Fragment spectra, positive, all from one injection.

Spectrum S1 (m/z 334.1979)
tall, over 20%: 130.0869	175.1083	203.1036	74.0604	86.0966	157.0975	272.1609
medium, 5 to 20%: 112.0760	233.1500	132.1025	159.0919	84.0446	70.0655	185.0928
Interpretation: Tentatively Thr-Thr-Leu, CC(C)CC(NC(=O)C(NC(=O)C(N)C(C)O)C(C)O)C(=O)O or a related isomer (C14H27N3O6, [M+H]+). Likely class: Polypeptides. Estimated probability 0.51. tR 1.1 min.
Peak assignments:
70.0655 C4H8N+
74.0604 C3H8NO+
84.0446 C4H6NO+
86.0966 C5H12N+
112.0760 C6H10NO+
130.0869 C6H12NO2+
132.1025 C6H14NO2+
157.0975 C7H13N2O2+
159.0919 C10H11N2+
175.1083 C7H15N2O3+
185.0928 C8H13N2O3+
203.1036 C8H15N2O4+
233.1500 C10H21N2O4+
272.1609 C12H22N3O4+
Structure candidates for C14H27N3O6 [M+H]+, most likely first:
Thr-Thr-Leu, CC(C)CC(NC(=O)C(NC(=O)C(N)C(C)O)C(C)O)C(=O)O 0.15
Thr-Thr-Ile, CCC(C)C(NC(=O)C(NC(=O)C(N)C(C)O)C(C)O)C(=O)O 0.11
something else 0.74

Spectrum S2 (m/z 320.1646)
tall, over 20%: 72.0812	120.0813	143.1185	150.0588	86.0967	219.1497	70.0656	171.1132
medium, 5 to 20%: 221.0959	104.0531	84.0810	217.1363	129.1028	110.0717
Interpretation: Ion C13H26N3O4S+, likely [M+H]+ of C13H25N3O4S; structure open. Estimated probability 1.00. tR 1.1 min.
Peak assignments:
70.0656 C4H8N+
72.0812 C4H10N+
84.0810 C5H10N+
86.0967 C5H12N+
104.0531 C4H10NS+
110.0717 C5H8N3+
120.0813 C8H10N+
129.1028 C6H13N2O+
143.1185 C7H15N2O+
150.0588 C5H12NO2S+
171.1132 C8H15N2O2+
219.1497 C13H19N2O+
221.0959 C8H17N2O3S+
Structure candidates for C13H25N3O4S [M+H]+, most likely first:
Val-Ala-Met, CSCCC(NC(=O)C(C)NC(=O)C(N)C(C)C)C(=O)O 0.28
something else 0.72

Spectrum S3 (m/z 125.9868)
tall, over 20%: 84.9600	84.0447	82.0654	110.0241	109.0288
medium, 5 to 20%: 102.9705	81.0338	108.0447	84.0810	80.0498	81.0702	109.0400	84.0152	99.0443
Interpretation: Reads as inorganic or metal-containing ion. This scan alone may not settle the call. Estimated probability 0.78. tR 1.1 min.

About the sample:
Organism: Mus musculus
MS platform: Q Exactive
Material: feces
Title: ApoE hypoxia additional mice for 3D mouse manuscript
